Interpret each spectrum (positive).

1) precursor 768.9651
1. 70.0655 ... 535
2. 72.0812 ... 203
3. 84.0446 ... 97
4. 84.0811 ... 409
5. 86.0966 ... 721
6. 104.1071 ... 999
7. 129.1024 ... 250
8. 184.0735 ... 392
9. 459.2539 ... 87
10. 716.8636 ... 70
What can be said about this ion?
By mass alone: 129.1024 C6H13N2O+, 104.1071 C5H14NO+, 86.0966 C5H12N+, 84.0811 C5H10N+, 84.0446 C4H6NO+, 72.0812 C4H10N+, 70.0655 C4H8N+. Often a marker: 104.1071 (choline), 84.0811 (lysine or pipecolate immonium), 70.0655 (proline immonium); isomers are possible. No confident formula. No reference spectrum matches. Observed at 6.2 min.

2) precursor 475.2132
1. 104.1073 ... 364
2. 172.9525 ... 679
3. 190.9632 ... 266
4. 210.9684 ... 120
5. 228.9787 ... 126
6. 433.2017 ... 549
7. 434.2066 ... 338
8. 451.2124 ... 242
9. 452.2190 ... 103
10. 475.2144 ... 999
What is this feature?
Mass differences fit C2H2O to 433.2017. By mass alone: 104.1073 C5H14NO+. Often a marker: 104.1073 (choline); isomers are possible. No confident formula. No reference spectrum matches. Observed at 6.4 min.

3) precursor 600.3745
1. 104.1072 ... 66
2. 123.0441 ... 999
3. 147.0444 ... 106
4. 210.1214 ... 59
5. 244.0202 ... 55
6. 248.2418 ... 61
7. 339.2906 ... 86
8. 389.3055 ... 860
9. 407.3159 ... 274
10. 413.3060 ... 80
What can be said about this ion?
Best ion formula, uncertain: C31H54NO10+. Observed at 6.5 min.
Peak assignments: 123.0441: C7H7O2+; 147.0444: C9H7O2+; 339.2906: C21H39O3+; 389.3055: C25H41O3+; 407.3159: C25H43O4+
Chance of each structure for C31H50O10 [M+NH4]+: O=C(O)CCCCCCCCCCCCCCCCCCc1cc(O)cc(OC2OC(C(=O)O)C(O)C(O)C2O)c1 (in silico), p=0.11; other, p=0.89
